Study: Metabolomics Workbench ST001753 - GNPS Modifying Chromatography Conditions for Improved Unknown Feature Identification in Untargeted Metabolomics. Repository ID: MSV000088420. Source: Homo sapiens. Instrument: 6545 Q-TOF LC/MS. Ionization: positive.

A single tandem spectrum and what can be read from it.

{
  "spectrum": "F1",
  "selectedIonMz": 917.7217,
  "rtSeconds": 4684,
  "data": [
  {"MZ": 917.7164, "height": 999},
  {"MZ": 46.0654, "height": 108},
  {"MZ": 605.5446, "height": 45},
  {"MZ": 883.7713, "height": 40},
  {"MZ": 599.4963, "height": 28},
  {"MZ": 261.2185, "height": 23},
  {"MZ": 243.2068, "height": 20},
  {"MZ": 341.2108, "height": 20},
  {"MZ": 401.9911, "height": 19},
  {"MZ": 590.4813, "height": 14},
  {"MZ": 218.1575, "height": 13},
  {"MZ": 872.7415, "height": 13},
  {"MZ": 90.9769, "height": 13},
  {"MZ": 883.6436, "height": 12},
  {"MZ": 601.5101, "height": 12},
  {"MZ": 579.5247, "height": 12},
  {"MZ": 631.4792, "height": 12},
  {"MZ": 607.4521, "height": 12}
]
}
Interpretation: Low-mass fragments fit 46.0654 C2H8N+.
